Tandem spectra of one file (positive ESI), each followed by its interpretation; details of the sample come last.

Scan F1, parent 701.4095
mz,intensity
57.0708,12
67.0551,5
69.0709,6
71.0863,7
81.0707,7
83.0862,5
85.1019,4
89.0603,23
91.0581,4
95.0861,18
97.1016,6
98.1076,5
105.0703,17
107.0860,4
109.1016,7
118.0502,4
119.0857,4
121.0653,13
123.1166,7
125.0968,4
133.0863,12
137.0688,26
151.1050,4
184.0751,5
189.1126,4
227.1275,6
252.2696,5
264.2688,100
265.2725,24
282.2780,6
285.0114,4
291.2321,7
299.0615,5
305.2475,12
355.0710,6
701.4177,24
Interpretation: Tentative composition C42H63KO4P+. Another ion of the same compound would help confirm this. Some main peaks are unassigned, so the spectrum may be mixed. tR 486 s.

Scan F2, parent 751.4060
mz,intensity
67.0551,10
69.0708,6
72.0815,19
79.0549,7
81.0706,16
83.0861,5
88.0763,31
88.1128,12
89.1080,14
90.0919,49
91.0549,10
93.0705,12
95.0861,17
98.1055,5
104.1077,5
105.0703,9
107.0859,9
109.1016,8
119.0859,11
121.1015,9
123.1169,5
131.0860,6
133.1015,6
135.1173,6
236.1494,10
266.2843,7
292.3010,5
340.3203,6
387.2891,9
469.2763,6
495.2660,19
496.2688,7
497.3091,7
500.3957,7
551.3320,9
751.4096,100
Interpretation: Low-mass fragments fit 135.1173 C10H15+, 133.1015 C10H13+, 131.0860 C10H11+, 121.1015 C9H13+, 119.0859 C9H11+, 109.1016 C8H13+, 107.0859 C8H11+, 105.0703 C8H9+, 104.1077 C5H14NO+, 95.0861 C7H11+, 93.0705 C7H9+, 91.0549 C7H7+, 90.0919 C4H12NO+, 89.1080 C4H13N2+, 88.1128 C5H14N+, 88.0763 C4H10NO+, 83.0861 C6H11+, 81.0706 C6H9+, 79.0549 C6H7+, 72.0815 C4H10N+, 67.0551 C5H7+. tR 487 s.

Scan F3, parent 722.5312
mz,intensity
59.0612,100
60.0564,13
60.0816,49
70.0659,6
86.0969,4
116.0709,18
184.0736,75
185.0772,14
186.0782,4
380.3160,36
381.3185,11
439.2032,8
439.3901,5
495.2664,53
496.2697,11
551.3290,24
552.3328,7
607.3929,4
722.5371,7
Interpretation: Low-mass fragments fit 116.0709 C5H10NO2+, 70.0659 C4H8N+, 60.0816 C3H10N+, 59.0612 C2H7N2+. tR 487 s.

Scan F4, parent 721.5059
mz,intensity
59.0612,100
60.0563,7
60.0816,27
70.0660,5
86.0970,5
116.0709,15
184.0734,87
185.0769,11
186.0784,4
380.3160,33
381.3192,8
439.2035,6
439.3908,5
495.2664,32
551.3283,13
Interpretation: Low-mass fragments fit 116.0709 C5H10NO2+, 60.0816 C3H10N+, 59.0612 C2H7N2+. tR 488 s.

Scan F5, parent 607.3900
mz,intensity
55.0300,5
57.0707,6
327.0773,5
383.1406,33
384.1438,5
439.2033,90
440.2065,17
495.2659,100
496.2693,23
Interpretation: Ion C38H56O4P+, likely [M+H]+ of C38H55O4P; structure open. Confidence 0.84. tR 488 s.
Peak assignments: 495.2659 C30H40O4P+; 439.2033 C26H32O4P+; 383.1406 C22H24O4P+; 57.0707 C4H9+
Possible structures for C38H55O4P [M+H]+ (probability): 0.20 CC(C)(C)c1ccc(OP(=O)(Oc2ccc(C(C)(C)C)cc2C(C)(C)C)Oc2ccc(C(C)(C)C)cc2C(C)(C)C)cc1 (in silico); 0.80 other

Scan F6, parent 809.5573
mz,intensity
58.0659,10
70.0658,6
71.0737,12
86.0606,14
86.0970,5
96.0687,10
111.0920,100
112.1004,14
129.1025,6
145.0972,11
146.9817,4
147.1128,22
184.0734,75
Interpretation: Low-mass fragments fit 147.1128 C6H15N2O2+, 145.0972 C6H13N2O2+, 129.1025 C6H13N2O+, 111.0920 C6H11N2+, 86.0970 C5H12N+, 86.0606 C4H8NO+, 70.0658 C4H8N+, 58.0659 C3H8N+. tR 488 s.

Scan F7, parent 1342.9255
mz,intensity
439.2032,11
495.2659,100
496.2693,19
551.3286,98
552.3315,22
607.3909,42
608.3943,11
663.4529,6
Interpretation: Composition C84H130NO8P2+; not identified further. Another ion of the same compound would help confirm this. Some main peaks are unassigned, so the spectrum may be mixed. tR 489 s.

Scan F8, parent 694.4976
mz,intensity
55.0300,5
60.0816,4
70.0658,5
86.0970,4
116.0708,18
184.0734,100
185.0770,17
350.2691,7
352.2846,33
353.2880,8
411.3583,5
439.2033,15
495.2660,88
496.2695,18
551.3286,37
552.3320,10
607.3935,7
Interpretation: Low-mass fragments fit 116.0708 C5H10NO2+, 70.0658 C4H8N+. tR 489 s.

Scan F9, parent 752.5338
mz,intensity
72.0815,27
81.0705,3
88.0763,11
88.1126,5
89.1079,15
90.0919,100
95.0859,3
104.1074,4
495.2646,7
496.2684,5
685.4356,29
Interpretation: Low-mass fragments fit 90.0919 C4H12NO+, 89.1079 C4H13N2+, 88.0763 C4H10NO+, 72.0815 C4H10N+. tR 489 s.

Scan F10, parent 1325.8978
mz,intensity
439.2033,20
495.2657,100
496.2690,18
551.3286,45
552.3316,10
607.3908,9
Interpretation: Likely Tris(2,4-di-tert-butylphenyl)phosphate, CC(C)(C)c1ccc(OP(=O)(Oc2ccc(C(C)(C)C)cc2C(C)(C)C)Oc2ccc(C(C)(C)C)cc2C(C)(C)C)c(C(C)(C)C)c1 (C42H63O4P, [2M+H]+). Another ion of the same compound would help confirm this. Confidence 0.73. tR 490 s.

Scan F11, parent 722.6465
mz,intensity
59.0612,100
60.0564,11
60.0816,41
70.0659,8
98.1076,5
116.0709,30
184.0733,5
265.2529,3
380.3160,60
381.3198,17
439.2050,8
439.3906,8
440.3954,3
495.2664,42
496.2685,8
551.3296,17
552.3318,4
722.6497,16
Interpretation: Low-mass fragments fit 116.0709 C5H10NO2+, 70.0659 C4H8N+, 60.0816 C3H10N+, 59.0612 C2H7N2+. tR 490 s.

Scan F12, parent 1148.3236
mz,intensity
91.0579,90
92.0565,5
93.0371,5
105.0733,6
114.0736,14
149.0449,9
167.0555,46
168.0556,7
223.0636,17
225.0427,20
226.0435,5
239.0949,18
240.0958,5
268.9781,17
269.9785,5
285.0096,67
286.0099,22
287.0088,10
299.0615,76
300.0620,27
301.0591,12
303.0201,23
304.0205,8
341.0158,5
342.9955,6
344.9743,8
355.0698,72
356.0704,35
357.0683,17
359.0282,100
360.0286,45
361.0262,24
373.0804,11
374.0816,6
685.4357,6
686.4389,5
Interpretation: Reads as siloxane background ion. Confidence 0.95. tR 490 s.

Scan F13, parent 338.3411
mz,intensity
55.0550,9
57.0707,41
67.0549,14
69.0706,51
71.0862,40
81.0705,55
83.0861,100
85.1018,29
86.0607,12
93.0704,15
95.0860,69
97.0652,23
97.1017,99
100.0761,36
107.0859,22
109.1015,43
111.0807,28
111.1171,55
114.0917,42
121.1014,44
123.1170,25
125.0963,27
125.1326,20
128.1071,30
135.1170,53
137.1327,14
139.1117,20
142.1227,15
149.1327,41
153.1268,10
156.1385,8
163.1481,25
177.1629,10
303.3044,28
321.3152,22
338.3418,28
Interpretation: Ion C22H44NO+, likely [M+H]+ of C22H43NO; structure open. Confidence 0.96. tR 491 s.
Peak assignments: 338.3418 precursor; 321.3152 C22H41O+; 163.1481 C12H19+; 156.1385 C9H18NO+; 149.1327 C11H17+; 142.1227 C8H16NO+; 139.1117 C9H15O+; 137.1327 C10H17+; 135.1170 C10H15+; 128.1071 C7H14NO+; 125.1326 C9H17+; 125.0963 C8H13O+; 121.1014 C9H13+; 114.0917 C6H12NO+; 111.1171 C8H15+; 111.0807 C7H11O+; 109.1015 C8H13+; 107.0859 C8H11+; 100.0761 C5H10NO+; 97.1017 C7H13+; 97.0652 C6H9O+; 95.0860 C7H11+; 93.0704 C7H9+; 86.0607 C4H8NO+; 85.1018 C6H13+; 83.0861 C6H11+; 81.0705 C6H9+; 71.0862 C5H11+; 69.0706 C5H9+; 67.0549 C5H7+; 57.0707 C4H9+; 55.0550 C4H7+

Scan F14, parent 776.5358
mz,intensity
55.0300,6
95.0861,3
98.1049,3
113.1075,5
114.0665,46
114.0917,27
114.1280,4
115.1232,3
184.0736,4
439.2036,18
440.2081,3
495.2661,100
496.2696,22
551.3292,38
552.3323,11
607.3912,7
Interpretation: Low-mass fragments fit 114.0917 C6H12NO+, 114.0665 C4H8N3O+. tR 491 s.

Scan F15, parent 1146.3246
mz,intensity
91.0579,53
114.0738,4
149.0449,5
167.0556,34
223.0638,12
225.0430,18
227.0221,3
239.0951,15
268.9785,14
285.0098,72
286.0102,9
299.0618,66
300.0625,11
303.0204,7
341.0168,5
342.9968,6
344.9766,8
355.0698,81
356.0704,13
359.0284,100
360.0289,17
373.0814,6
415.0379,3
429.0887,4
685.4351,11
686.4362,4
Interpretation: Reads as siloxane background ion. Confidence 0.95. tR 491 s.

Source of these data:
Sample origin: Mus musculus
Acquired on: Q Exactive Plus
Material: cells
Treatment: imidacloprid
Strain: Neuro-2a
Project: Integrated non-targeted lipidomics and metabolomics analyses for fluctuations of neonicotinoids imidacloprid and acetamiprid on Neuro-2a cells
